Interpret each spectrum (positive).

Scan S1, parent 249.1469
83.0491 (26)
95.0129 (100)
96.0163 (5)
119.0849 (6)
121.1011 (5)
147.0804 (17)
Ion C15H21O3+, likely [M+H]+ of C15H20O3; structure open. RT = 14.0 min.
Possible structures (probability): 1-(furan-3-yl)-4,8-dimethylnon-7-ene-1,6-dione, CC(C)=CC(=O)CC(C)CCC(=O)c1ccoc1 as [M+H]+: 32%; Athanagrandione, CC(C)CC(=O)CC(C)(O)CCC(=O)c1ccoc1 as [M+H-H2O]+: 17%; something else: 51%
Peak assignments: 83.0491 = C5H7O+; 95.0129 = C5H3O2+; 119.0849 = C9H11+

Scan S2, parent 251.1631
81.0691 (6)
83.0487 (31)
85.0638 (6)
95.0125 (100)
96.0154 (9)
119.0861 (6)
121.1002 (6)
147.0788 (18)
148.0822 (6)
Ion formula probably C15H23O3+. Another ion of the same compound would help confirm this. RT = 16.7 min.
Peak assignments: 81.0691 = C6H9+; 83.0487 = C5H7O+; 85.0638 = C5H9O+; 95.0125 = C5H3O2+; 119.0861 = C9H11+

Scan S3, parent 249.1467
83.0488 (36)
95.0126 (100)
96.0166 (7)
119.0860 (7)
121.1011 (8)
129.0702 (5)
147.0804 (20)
Ion C15H21O3+, likely [M+H]+ of C15H20O3; structure open. RT = 15.1 min.
Possible structures (probability): 1-(furan-3-yl)-4,8-dimethylnon-7-ene-1,6-dione, CC(C)=CC(=O)CC(C)CCC(=O)c1ccoc1 as [M+H]+: 32%; Athanagrandione, CC(C)CC(=O)CC(C)(O)CCC(=O)c1ccoc1 as [M+H-H2O]+: 17%; something else: 51%
Peak assignments: 83.0488 = C5H7O+; 95.0126 = C5H3O2+; 119.0860 = C9H11+

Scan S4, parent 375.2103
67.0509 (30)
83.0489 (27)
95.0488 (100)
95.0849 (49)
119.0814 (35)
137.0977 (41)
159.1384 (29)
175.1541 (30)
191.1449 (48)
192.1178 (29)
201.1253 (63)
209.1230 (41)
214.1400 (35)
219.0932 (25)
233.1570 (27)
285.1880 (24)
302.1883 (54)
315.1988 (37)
Ion formula probably C29H27+. Possibly formed in the source. Much of the strong signal is not assigned to this ion. RT = 13.2 min

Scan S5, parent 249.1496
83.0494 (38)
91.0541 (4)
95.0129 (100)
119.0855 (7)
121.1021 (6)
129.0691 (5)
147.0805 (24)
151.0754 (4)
Ion C15H21O3+, likely [M+H]+ of C15H20O3; structure open. RT = 16.4 min.
Possible structures (probability): 1-(furan-3-yl)-4,8-dimethylnon-7-ene-1,6-dione, CC(C)=CC(=O)CC(C)CCC(=O)c1ccoc1 as [M+H]+: 32%; Athanagrandione, CC(C)CC(=O)CC(C)(O)CCC(=O)c1ccoc1 as [M+H-H2O]+: 17%; something else: 51%
Peak assignments: 83.0494 = C5H7O+; 91.0541 = C7H7+; 95.0129 = C5H3O2+; 119.0855 = C9H11+; 151.0754 = C9H11O2+ (loss of C6H10O)

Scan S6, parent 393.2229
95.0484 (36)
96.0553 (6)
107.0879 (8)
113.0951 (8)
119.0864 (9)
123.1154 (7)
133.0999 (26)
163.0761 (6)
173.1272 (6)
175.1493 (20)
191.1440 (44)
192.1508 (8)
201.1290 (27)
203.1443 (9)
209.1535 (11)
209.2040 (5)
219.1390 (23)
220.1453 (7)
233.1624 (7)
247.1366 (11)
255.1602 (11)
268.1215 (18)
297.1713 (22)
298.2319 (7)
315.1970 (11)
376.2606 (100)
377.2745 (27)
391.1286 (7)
Ion C22H33O6+, likely [M+H]+ of C22H32O6; structure open. Class: Prenol lipids. This scan alone may not settle the call. RT = 13.2 min.
Peak assignments: 95.0484 = C6H7O+; 113.0951 = C7H13O+; 119.0864 = C9H11+; 123.1154 = C9H15+; 133.0999 = C10H13+; 163.0761 = C10H11O2+; 175.1493 = C13H19+; 191.1440 = C13H19O+; 201.1290 = C14H17O+; 203.1443 = C14H19O+; 209.1535 = C13H21O2+; 219.1390 = C14H19O2+; 255.1602 = C14H23O4+; 297.1713 = C16H25O5+ (loss of C6H8O); 315.1970 = C20H27O3+ (loss of C2H6O3)

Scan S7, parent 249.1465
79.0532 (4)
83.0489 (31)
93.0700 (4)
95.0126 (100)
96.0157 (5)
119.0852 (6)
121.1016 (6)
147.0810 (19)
Ion formula probably C15H21O3+. This scan alone may not settle the call. RT = 14.5 min.
Possible structures (probability): 1-(furan-3-yl)-4,8-dimethylnon-7-ene-1,6-dione, CC(C)=CC(=O)CC(C)CCC(=O)c1ccoc1 as [M+H]+: 42%; Athanagrandione, CC(C)CC(=O)CC(C)(O)CCC(=O)c1ccoc1 as [M+H-H2O]+: 14%; something else: 44%
Peak assignments: 79.0532 = C6H7+; 83.0489 = C5H7O+; 93.0700 = C7H9+; 95.0126 = C5H3O2+; 119.0852 = C9H11+

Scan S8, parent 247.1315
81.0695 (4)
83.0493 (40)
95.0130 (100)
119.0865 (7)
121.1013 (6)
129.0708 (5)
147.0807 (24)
Ion formula probably C15H19O3+. This scan alone may not settle the call. RT = 13.4 min.
Peak assignments: 81.0695 = C6H9+; 83.0493 = C5H7O+; 95.0130 = C5H3O2+; 119.0865 = C9H11+

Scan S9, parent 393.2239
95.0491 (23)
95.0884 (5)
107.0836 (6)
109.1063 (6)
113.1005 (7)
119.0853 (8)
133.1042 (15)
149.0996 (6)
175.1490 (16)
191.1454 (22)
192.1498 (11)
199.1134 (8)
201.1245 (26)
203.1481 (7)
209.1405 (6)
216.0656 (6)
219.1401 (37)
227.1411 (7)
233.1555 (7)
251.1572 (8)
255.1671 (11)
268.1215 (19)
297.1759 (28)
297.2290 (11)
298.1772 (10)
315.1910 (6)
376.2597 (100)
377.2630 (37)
Ion formula probably C22H33O6+. Much of the strong signal is not assigned to this ion. RT = 13.2 min

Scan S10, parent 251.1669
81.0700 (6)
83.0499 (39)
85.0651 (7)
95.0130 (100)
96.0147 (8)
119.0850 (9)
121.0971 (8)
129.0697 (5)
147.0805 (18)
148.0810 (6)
Tentatively Myoporone, CC(C)CC(=O)CC(C)CCC(=O)c1ccoc1 or a related isomer (C15H22O3, [M+H]+). RT = 16.9 min.
Possible structures for C15H22O3 [M+H]+ (probability): Myoporone, CC(C)CC(=O)CC(C)CCC(=O)c1ccoc1: 30%; 1-(furan-3-yl)-5-hydroxy-4,8-dimethylnon-7-en-1-one, CC(C)=CCC(O)C(C)CCC(=O)c1ccoc1: 7%; CC(C)CC(=O)C1C(C)CCC1(O)c1ccoc1: 5%; CC(C)CC1(O)CC(C)CC1C(=O)c1ccoc1: 5%; something else: 53%
Peak assignments: 81.0700 = C6H9+; 83.0499 = C5H7O+; 85.0651 = C5H9O+; 95.0130 = C5H3O2+; 119.0850 = C9H11+

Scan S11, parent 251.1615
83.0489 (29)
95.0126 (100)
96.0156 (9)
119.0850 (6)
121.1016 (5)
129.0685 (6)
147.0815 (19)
Ion formula probably C15H23O3+. Another ion of the same compound would help confirm this. RT = 15.9 min.
Peak assignments: 83.0489 = C5H7O+; 95.0126 = C5H3O2+; 119.0850 = C9H11+

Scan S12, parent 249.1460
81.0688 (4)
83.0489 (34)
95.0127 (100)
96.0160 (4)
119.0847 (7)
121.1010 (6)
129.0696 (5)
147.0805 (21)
Ion C15H21O3+, likely [M+H]+ of C15H20O3; structure open. RT = 14.7 min.
Possible structures (probability): 1-(furan-3-yl)-4,8-dimethylnon-7-ene-1,6-dione, CC(C)=CC(=O)CC(C)CCC(=O)c1ccoc1 as [M+H]+: 32%; Athanagrandione, CC(C)CC(=O)CC(C)(O)CCC(=O)c1ccoc1 as [M+H-H2O]+: 17%; something else: 51%
Peak assignments: 81.0688 = C6H9+; 83.0489 = C5H7O+; 95.0127 = C5H3O2+; 119.0847 = C9H11+

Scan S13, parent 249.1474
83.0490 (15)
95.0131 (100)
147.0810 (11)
Ion C15H21O3+, likely [M+H]+ of C15H20O3; structure open. RT = 14.0 min.
Possible structures (probability): 1-(furan-3-yl)-4,8-dimethylnon-7-ene-1,6-dione, CC(C)=CC(=O)CC(C)CCC(=O)c1ccoc1 as [M+H]+: 32%; Athanagrandione, CC(C)CC(=O)CC(C)(O)CCC(=O)c1ccoc1 as [M+H-H2O]+: 17%; something else: 51%
Peak assignments: 83.0490 = C5H7O+; 95.0131 = C5H3O2+

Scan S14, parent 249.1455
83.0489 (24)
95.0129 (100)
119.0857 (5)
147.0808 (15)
Ion C15H21O3+, likely [M+H]+ of C15H20O3; structure open. RT = 14.0 min.
Possible structures (probability): 1-(furan-3-yl)-4,8-dimethylnon-7-ene-1,6-dione, CC(C)=CC(=O)CC(C)CCC(=O)c1ccoc1 as [M+H]+: 32%; Athanagrandione, CC(C)CC(=O)CC(C)(O)CCC(=O)c1ccoc1 as [M+H-H2O]+: 17%; something else: 51%
Peak assignments: 83.0489 = C5H7O+; 95.0129 = C5H3O2+; 119.0857 = C9H11+

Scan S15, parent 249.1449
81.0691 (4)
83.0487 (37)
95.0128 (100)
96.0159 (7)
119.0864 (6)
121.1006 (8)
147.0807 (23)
Ion formula probably C15H21O3+. This scan alone may not settle the call. RT = 14.8 min.
Possible structures (probability): 1-(furan-3-yl)-4,8-dimethylnon-7-ene-1,6-dione, CC(C)=CC(=O)CC(C)CCC(=O)c1ccoc1 as [M+H]+: 42%; Athanagrandione, CC(C)CC(=O)CC(C)(O)CCC(=O)c1ccoc1 as [M+H-H2O]+: 14%; something else: 44%
Peak assignments: 81.0691 = C6H9+; 83.0487 = C5H7O+; 95.0128 = C5H3O2+; 119.0864 = C9H11+

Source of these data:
Species: Eremophila buirchellii
Mass spectrometer: micrOTOF-Q II
Phylogenetic clade: h10
Material: leaf extract
Setting: eremean
Dataset: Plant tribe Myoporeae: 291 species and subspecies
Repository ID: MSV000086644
